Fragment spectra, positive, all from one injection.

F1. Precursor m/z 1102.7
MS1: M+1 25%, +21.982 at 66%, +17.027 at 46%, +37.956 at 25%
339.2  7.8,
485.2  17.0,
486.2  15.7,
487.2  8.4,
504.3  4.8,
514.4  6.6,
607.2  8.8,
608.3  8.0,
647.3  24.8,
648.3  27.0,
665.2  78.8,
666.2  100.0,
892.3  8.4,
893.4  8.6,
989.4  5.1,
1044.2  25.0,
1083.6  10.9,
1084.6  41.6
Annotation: Tentatively Aureobasidin A, CCC(C)C1NC(=O)C2CCCN2C(=O)C(Cc2ccccc2)N(C)C(=O)C(Cc2ccccc2)NC(=O)C(C(C)C)N(C)C(=O)C(C(C)CC)OC(=O)C(C(C)(C)O)N(C)C(=O)C(CC(C)C)NC(=O)C(C(C)C)N(C)C1=O or a related isomer (C60H92N8O11, [M+H]+). The selected precursor is its M+1 isotope peak. (p = 0.52). Elutes at 35.9 min. CE 35.

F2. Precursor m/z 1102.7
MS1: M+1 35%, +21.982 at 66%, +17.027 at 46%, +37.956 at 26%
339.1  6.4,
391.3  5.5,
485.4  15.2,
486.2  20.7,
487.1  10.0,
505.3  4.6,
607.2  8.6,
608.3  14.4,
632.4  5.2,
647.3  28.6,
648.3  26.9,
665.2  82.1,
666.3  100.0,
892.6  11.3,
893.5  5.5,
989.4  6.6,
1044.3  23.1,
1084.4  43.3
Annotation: Tentatively Aureobasidin A, CCC(C)C1NC(=O)C2CCCN2C(=O)C(Cc2ccccc2)N(C)C(=O)C(Cc2ccccc2)NC(=O)C(C(C)C)N(C)C(=O)C(C(C)CC)OC(=O)C(C(C)(C)O)N(C)C(=O)C(CC(C)C)NC(=O)C(C(C)C)N(C)C1=O or a related isomer (C60H92N8O11, [M+H]+). The selected precursor is its M+1 isotope peak. (p = 0.52). Elutes at 35.9 min. CE 35.

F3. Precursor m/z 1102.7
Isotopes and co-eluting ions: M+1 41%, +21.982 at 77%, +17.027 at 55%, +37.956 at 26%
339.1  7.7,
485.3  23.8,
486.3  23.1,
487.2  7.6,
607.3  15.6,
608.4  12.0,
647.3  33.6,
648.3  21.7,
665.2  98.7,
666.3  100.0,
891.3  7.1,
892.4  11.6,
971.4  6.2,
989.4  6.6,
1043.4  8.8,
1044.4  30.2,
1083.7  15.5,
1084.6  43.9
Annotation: Tentatively Aureobasidin A, CCC(C)C1NC(=O)C2CCCN2C(=O)C(Cc2ccccc2)N(C)C(=O)C(Cc2ccccc2)NC(=O)C(C(C)C)N(C)C(=O)C(C(C)CC)OC(=O)C(C(C)(C)O)N(C)C(=O)C(CC(C)C)NC(=O)C(C(C)C)N(C)C1=O or a related isomer (C60H92N8O11, [M+H]+). The selected precursor is its M+1 isotope peak. (p = 0.52). Elutes at 35.9 min. CE 35.

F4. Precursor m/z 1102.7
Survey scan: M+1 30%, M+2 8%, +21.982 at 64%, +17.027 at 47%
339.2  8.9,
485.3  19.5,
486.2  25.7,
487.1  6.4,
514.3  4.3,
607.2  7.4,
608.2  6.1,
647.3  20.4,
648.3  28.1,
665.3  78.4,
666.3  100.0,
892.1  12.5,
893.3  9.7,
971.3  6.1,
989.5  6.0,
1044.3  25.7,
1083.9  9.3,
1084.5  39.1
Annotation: Tentatively Aureobasidin A, CCC(C)C1NC(=O)C2CCCN2C(=O)C(Cc2ccccc2)N(C)C(=O)C(Cc2ccccc2)NC(=O)C(C(C)C)N(C)C(=O)C(C(C)CC)OC(=O)C(C(C)(C)O)N(C)C(=O)C(CC(C)C)NC(=O)C(C(C)C)N(C)C1=O or a related isomer (C60H92N8O11, [M+H]+). The selected precursor is its M+1 isotope peak. (p = 0.52). Elutes at 35.9 min. CE 35.

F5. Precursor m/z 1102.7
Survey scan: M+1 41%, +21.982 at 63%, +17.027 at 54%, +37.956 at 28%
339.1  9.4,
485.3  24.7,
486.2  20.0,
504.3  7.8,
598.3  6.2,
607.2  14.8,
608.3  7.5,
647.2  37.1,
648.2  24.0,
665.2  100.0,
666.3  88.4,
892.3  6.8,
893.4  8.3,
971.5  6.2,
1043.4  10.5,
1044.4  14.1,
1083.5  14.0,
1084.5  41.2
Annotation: Tentatively Aureobasidin A, CCC(C)C1NC(=O)C2CCCN2C(=O)C(Cc2ccccc2)N(C)C(=O)C(Cc2ccccc2)NC(=O)C(C(C)C)N(C)C(=O)C(C(C)CC)OC(=O)C(C(C)(C)O)N(C)C(=O)C(CC(C)C)NC(=O)C(C(C)C)N(C)C1=O or a related isomer (C60H92N8O11, [M+H]+). The selected precursor is its M+1 isotope peak. (p = 0.52). Elutes at 36.0 min. CE 35.

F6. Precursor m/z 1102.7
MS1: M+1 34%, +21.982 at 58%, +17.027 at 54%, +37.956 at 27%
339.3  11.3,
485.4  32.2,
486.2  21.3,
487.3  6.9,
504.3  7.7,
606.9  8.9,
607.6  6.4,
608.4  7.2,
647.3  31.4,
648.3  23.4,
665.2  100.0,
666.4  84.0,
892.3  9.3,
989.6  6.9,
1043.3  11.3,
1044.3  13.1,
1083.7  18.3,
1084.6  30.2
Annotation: Tentatively Aureobasidin A, CCC(C)C1NC(=O)C2CCCN2C(=O)C(Cc2ccccc2)N(C)C(=O)C(Cc2ccccc2)NC(=O)C(C(C)C)N(C)C(=O)C(C(C)CC)OC(=O)C(C(C)(C)O)N(C)C(=O)C(CC(C)C)NC(=O)C(C(C)C)N(C)C1=O or a related isomer (C60H92N8O11, [M+H]+). The selected precursor is its M+1 isotope peak. (p = 0.52). Elutes at 36.0 min. CE 35.

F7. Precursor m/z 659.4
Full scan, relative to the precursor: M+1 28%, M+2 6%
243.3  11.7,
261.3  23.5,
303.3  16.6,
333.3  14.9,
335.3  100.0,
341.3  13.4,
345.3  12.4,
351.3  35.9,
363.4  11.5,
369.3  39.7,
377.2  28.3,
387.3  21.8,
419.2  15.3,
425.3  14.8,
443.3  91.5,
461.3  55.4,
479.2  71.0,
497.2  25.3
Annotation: Tentative composition C33H55O13+. The call may need more than this one scan. Elutes at 36.3 min. CE 35.

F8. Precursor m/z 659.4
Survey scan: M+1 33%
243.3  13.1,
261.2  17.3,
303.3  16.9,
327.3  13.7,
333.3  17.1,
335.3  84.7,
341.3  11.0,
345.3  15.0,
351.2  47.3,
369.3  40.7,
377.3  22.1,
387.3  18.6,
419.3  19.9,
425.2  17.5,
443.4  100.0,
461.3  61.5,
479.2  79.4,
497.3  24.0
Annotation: Tentative composition C33H55O13+. The call may need more than this one scan. Elutes at 36.3 min. CE 35.

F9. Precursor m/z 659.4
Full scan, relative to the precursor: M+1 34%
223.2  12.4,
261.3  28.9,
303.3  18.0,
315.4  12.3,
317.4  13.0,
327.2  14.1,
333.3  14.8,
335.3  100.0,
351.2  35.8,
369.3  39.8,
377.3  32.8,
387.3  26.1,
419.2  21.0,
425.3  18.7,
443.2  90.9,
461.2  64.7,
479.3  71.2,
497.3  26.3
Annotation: Tentative composition C33H55O13+. The call may need more than this one scan. Elutes at 36.4 min. CE 35.

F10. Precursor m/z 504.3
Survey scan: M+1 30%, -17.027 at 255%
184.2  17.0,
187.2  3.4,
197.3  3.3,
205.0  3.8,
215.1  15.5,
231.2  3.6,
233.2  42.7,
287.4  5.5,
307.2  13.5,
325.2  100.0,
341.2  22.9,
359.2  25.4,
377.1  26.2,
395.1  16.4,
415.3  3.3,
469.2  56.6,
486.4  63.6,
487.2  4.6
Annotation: Tentative composition C25H46NO9+. The call may need more than this one scan. Elutes at 37.5 min. CE 35.

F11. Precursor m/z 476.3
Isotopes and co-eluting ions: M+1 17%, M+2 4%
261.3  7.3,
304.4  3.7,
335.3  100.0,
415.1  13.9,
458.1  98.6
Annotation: Tentative composition C23H43NO7P+. A better scan would help confirm this. Elutes at 38.0 min. CE 35.

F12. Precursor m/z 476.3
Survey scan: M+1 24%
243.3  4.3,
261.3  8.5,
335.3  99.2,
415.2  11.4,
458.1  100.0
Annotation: Tentative composition C23H43NO7P+. A better scan would help confirm this. Elutes at 38.0 min. CE 35.

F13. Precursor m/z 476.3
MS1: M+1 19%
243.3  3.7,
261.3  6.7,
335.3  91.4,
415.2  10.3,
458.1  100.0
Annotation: Tentative composition C23H43NO7P+. A better scan would help confirm this. Elutes at 38.0 min. CE 35.

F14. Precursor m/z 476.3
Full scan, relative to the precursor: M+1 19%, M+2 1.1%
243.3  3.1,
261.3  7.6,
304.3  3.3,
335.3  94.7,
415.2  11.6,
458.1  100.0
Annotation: Tentative composition C23H43NO7P+. A better scan would help confirm this. Elutes at 38.0 min. CE 35.

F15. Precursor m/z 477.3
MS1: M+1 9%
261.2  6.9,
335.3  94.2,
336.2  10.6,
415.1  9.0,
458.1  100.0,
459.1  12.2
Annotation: Tentative composition C23H43NO7P+. The selected precursor is its M+1 isotope peak. Elutes at 38.0 min. CE 35.

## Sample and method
Study organism: Spinacia oleracea
MS platform: LTQ-FT (Thermo Fisher Scientific)
Run details: treatment: normal film; organism: Spinacia oleracea; tissue: leaf; cultivar: Nihon
Accession: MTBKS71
